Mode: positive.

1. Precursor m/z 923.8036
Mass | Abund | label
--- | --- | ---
81.071 | 2 | C6H9+
83.086 | 2 | C6H11+
95.086 | 3 | C7H11+
591.539 | 2 | C38H71O4+
599.503 | 2 | C37H68NaO4+
605.549 | 2 | C37H74NaO4+
613.518 | 2 | C38H70NaO4+
617.553 | 2 | C40H73O4+
619.569 | 3 | C40H75O4+
627.532 | 3 | 
639.531 | 3 | 
641.549 | 4 | C40H74NaO4+
667.559 | 2 | 
923.803 | 100 | C58H108NaO6+ (precursor)
Result: Likely formula C58H108O6 ([M+Na]+, ion C58H108NaO6+). Observed at 17.0 min. CE 25.

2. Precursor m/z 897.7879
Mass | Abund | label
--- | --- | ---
81.071 | 1 | C6H9+
83.086 | 2 | C6H11+
95.086 | 3 | C7H11+
109.102 | 1 | C8H13+
579.533 | 2 | C35H72NaO4+
591.534 | 3 | C36H72NaO4+
601.519 | 2 | C37H70NaO4+
605.548 | 2 | 
613.517 | 5 | 
615.530 | 2 | 
619.569 | 2 | C40H75O4+
627.532 | 2 | 
641.550 | 3 | C40H74NaO4+
897.788 | 100 | C56H106NaO6+ (precursor)
Result: Composition C56H106NaO6+; not identified further. Class: Glycerolipids. Observed at 17.0 min. CE 25.

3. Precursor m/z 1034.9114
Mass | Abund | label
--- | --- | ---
81.071 | 77 | C6H9+
83.086 | 50 | C6H11+
93.070 | 35 | C7H9+
95.086 | 100 | C7H11+
97.102 | 44 | C7H13+
109.101 | 50 | C8H13+
121.102 | 47 | C9H13+
123.117 | 32 | C9H15+
131.086 | 28 | C10H11+
135.117 | 33 | C10H15+
651.537 | 33 | C43H71O4+
659.598 | 50 | 
687.629 | 37 | 
735.627 | 43 | 
Result: Ion formula probably C67H120NO6+. Observed at 17.0 min. CE 25.

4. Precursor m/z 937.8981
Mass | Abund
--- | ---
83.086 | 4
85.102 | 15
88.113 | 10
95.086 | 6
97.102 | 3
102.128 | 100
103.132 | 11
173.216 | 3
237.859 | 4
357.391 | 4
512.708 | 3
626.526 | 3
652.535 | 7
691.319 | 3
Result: Low-mass fragments fit 102.128 C6H16N+, 95.086 C7H11+, 88.113 C5H14N+, 85.102 C6H13+. Observed at 16.9 min. CE 25.

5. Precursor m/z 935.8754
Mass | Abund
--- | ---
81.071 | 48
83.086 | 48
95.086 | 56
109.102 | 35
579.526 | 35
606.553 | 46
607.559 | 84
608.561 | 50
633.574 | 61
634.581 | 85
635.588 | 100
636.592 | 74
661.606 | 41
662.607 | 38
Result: Ion formula probably C58H115N2O6+. This ion alone may not settle the call. Observed at 17.1 min. CE 25.

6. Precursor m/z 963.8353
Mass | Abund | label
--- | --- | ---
81.071 | 2 | C6H9+
83.086 | 2 | C6H11+
95.086 | 2 | C7H11+
97.102 | 1 | C7H13+
107.085 | 2 | C8H11+
107.093 | 6 | 
109.102 | 1 | C8H13+
603.534 | 2 | C37H72NaO4+
625.518 | 4 | C39H70NaO4+
631.568 | 2 | 
653.549 | 3 | 
659.598 | 3 | 
681.579 | 7 | 
963.834 | 100 | C61H112NaO6+ (precursor)
Result: Composition C61H112NaO6+; not identified further. Class: Glycerolipids. Observed at 17.1 min. CE 25.

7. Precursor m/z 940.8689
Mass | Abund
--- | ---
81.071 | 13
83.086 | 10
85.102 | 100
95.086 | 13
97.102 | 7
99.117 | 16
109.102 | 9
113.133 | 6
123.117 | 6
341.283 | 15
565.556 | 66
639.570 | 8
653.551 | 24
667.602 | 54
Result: Likely formula C61H110O5 ([M+NH4]+, ion C61H114NO5+). Observed at 17.1 min. CE 25.

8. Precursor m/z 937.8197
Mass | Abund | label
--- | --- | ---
81.071 | 2 | C6H9+
83.086 | 2 | C6H11+
95.086 | 2 | C7H11+
97.102 | 2 | C7H13+
577.519 | 2 | C35H70NaO4+
599.501 | 3 | 
605.550 | 3 | C37H74NaO4+
627.533 | 5 | 
631.569 | 2 | C41H75O4+
633.584 | 3 | 
653.547 | 3 | 
655.563 | 6 | 
681.581 | 3 | C43H78NaO4+
937.819 | 100 | C59H110NaO6+ (precursor)
Result: Ion formula probably C59H110NaO6+. Class: Glycerolipids. This scan alone may not settle the call. Observed at 17.1 min. CE 25.

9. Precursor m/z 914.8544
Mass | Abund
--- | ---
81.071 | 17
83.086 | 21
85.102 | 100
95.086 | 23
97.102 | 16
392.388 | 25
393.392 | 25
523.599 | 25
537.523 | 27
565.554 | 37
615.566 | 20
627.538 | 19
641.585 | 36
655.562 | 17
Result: Ion formula probably C59H112NO5+. This ion alone may not settle the call. Observed at 17.1 min. CE 25.

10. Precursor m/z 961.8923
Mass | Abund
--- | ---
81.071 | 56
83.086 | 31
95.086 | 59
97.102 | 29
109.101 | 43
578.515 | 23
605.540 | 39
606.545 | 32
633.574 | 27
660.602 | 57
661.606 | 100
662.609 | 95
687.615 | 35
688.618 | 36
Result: Ion formula probably C60H117N2O6+. This ion alone may not settle the call. Observed at 17.1 min. CE 25.

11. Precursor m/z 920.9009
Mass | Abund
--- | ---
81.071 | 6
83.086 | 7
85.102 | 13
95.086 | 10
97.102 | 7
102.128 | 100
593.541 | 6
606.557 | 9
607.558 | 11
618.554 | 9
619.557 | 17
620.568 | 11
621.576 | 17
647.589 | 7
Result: Low-mass fragments fit 102.128 C6H16N+, 97.102 C7H13+, 95.086 C7H11+, 85.102 C6H13+, 83.086 C6H11+, 81.071 C6H9+. The spectrum may be mixed. Observed at 17.0 min. CE 25.

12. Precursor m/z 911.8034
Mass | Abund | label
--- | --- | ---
81.071 | 1 | C6H9+
83.086 | 1 | C6H11+
95.086 | 2 | C7H11+
97.102 | 2 | C7H13+
109.102 | 1 | C8H13+
579.535 | 2 | C35H72NaO4+
601.518 | 3 | C37H70NaO4+
605.551 | 5 | C37H74NaO4+
607.567 | 2 | 
627.532 | 9 | 
629.548 | 2 | 
633.582 | 2 | C39H78NaO4+
655.564 | 3 | 
911.804 | 100 | C57H108NaO6+ (precursor)
Result: Ion formula probably C57H108NaO6+. Class: Glycerolipids. Observed at 17.1 min. CE 25.

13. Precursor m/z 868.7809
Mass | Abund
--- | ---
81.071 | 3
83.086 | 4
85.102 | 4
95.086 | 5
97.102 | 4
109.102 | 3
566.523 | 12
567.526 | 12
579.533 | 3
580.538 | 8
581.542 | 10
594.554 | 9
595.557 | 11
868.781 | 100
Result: Low-mass fragments fit 109.102 C8H13+, 97.102 C7H13+, 95.086 C7H11+, 85.102 C6H13+, 83.086 C6H11+, 81.071 C6H9+. Observed at 17.0 min. CE 25.

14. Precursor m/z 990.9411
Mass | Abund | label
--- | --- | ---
85.102 | 9 | C6H13+
102.128 | 100 | 
Result: Ion formula probably C63H124NO6+. Observed at 17.1 min. CE 25.

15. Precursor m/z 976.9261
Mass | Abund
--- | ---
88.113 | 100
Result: Ion formula probably C62H122NO6+. Observed at 17.1 min. CE 25.

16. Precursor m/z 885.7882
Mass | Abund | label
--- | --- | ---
81.071 | 1 | C6H9+
83.086 | 1 | C6H11+
85.102 | 2 | C6H13+
95.086 | 2 | C7H11+
97.102 | 1 | C7H13+
109.102 | 2 | C8H13+
123.117 | 1 | C9H15+
239.237 | 1 | 
573.487 | 1 | C35H66NaO4+
579.535 | 10 | C35H72NaO4+
601.517 | 13 | 
607.566 | 4 | C37H76NaO4+
629.548 | 5 | 
885.788 | 100 | C55H106NaO6+ (precursor)
Result: Composition C55H106NaO6+; not identified further. Class: Glycerolipids. Observed at 17.1 min. CE 25.

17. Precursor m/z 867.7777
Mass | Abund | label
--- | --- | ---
81.071 | 3 | C6H9+
83.086 | 4 | C6H11+
85.102 | 3 | C6H13+
95.086 | 4 | C7H11+
97.102 | 4 | C7H13+
109.102 | 3 | C8H13+
111.117 | 2 | C8H15+
565.520 | 6 | C34H70NaO4+
566.523 | 11 | 
579.536 | 4 | 
580.538 | 10 | 
593.551 | 4 | C36H74NaO4+
594.554 | 11 | 
867.777 | 100 | C55H104NaO5+ (precursor)
Result: Composition C55H104NaO5+; not identified further. Class: Glycerolipids. This ion alone may not settle the call. The spectrum may be mixed. Observed at 17.0 min. CE 25.

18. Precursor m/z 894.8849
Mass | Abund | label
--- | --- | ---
81.071 | 16 | C6H9+
83.086 | 16 | C6H11+
85.102 | 21 | C6H13+
95.086 | 24 | C7H11+
102.128 | 100 | 
109.102 | 13 | C8H13+
580.538 | 15 | 
592.541 | 26 | 
593.543 | 39 | 
594.557 | 13 | 
606.556 | 15 | 
607.560 | 17 | 
620.573 | 14 | 
621.577 | 24 | 
Result: Ion formula probably C57H116NO5+. This scan alone may not settle the call. The spectrum may be mixed. Observed at 17.0 min. CE 25.

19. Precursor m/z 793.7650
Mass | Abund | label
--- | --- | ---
83.086 | 8 | C6H11+
85.102 | 80 | C6H13+
95.086 | 7 | C7H11+
97.102 | 5 | C7H13+
99.117 | 13 | C7H15+
109.102 | 6 | C8H13+
113.133 | 10 | C8H17+
152.849 | 5 | 
239.237 | 7 | 
523.470 | 7 | 
537.525 | 100 | C35H69O3+
551.505 | 23 | C35H67O4+
565.554 | 14 | 
715.711 | 4 | 
Result: Ion formula probably C51H101O5+. Observed at 17.0 min. CE 25.

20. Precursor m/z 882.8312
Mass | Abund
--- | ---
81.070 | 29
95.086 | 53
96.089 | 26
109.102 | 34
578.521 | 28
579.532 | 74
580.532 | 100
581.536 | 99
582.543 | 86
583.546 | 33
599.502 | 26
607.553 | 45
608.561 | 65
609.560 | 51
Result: Low-mass fragments fit 109.102 C8H13+, 95.086 C7H11+, 81.070 C6H9+. Observed at 16.9 min. CE 25.

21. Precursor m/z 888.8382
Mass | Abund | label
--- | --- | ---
81.070 | 15 | C6H9+
83.086 | 46 | C6H11+
85.102 | 23 | C6H13+
95.086 | 24 | C7H11+
97.102 | 48 | C7H13+
109.102 | 15 | C8H13+
111.117 | 24 | C8H15+
123.117 | 9 | C9H15+
125.132 | 10 | C9H17+
563.538 | 9 | 
589.556 | 100 | 
591.569 | 17 | 
603.533 | 20 | 
615.568 | 26 | 
Result: Composition C57H110NO5+; not identified further. Class: Glycerolipids. Observed at 17.0 min. CE 25.

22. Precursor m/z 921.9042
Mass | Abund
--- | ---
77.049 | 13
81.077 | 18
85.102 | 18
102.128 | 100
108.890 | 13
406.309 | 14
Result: Low-mass fragments fit 102.128 C6H16N+, 85.102 C6H13+. Observed at 17.0 min. CE 25.

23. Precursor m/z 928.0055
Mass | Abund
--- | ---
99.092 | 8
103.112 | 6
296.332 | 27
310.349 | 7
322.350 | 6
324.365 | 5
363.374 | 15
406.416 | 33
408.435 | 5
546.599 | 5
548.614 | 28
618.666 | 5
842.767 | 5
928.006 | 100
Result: Low-mass fragments fit 103.112 C6H15O+, 99.092 C5H11N2+. Observed at 17.0 min. CE 25.

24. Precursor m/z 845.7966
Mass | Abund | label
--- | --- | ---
81.071 | 23 | C6H9+
83.086 | 66 | C6H11+
85.102 | 100 | C6H13+
95.086 | 34 | C7H11+
97.102 | 72 | C7H13+
99.117 | 14 | C7H15+
109.102 | 23 | C8H13+
111.117 | 45 | C8H15+
123.117 | 13 | C9H15+
265.253 | 12 | C18H33O+
563.540 | 98 | 
577.516 | 23 | 
589.557 | 67 | C39H73O3+
603.531 | 16 | 
Result: Likely formula C55H104O5 ([M+H]+, ion C55H105O5+). Observed at 17.0 min. CE 25.

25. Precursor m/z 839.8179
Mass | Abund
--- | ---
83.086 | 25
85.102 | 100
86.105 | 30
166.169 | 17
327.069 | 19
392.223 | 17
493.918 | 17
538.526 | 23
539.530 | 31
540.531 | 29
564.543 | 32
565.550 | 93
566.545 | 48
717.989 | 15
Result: Low-mass fragments fit 85.102 C6H13+, 83.086 C6H11+. Observed at 17.0 min. CE 25.

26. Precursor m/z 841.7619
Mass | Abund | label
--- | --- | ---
85.102 | 2 | C6H13+
537.525 | 1 | C35H69O3+
559.509 | 1 | 
563.539 | 1 | C35H72NaO3+
585.519 | 1 | 
841.762 | 100 | C53H102NaO5+ (precursor)
Result: Likely formula C53H102O5 ([M+Na]+, ion C53H102NaO5+). Observed at 17.0 min. CE 25.

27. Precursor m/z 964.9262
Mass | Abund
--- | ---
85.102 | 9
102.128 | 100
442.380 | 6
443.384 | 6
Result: Low-mass fragments fit 102.128 C6H16N+, 85.102 C6H13+. Observed at 17.1 min. CE 25.

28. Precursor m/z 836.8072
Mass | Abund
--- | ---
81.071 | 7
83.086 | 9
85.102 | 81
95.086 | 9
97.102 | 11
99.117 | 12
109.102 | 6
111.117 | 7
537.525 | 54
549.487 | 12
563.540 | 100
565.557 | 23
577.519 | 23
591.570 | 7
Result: Composition C53H106NO5+; not identified further. Observed at 17.1 min. CE 25.

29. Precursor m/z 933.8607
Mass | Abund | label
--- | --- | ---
81.071 | 74 | C6H9+
83.086 | 25 | C6H11+
95.086 | 60 | C7H11+
97.102 | 31 | C7H13+
109.101 | 45 | C8H13+
135.117 | 26 | C10H15+
604.534 | 28 | C38H70NO4+
605.534 | 35 | 
606.543 | 43 | 
607.554 | 27 | 
631.557 | 43 | C40H73NO4+•
632.563 | 69 | C40H74NO4+
633.575 | 100 | 
634.578 | 78 | C40H76NO4+
Result: Composition C58H113N2O6+; not identified further. This ion alone may not settle the call. Observed at 16.9 min. CE 25.

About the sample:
MS platform: Thermo Q Exactive Orbitrap
Sample metadata: method: positive ion mode; run type: pooled QC; chromatography: Reversed phase; ACQUITY UPLC CSH C18 (150 x 2.1mm,1.7um); material: Renal cancer cells (RCC4); sample source: Renal cancer cells (RCC4) Factor Value[Ion
Data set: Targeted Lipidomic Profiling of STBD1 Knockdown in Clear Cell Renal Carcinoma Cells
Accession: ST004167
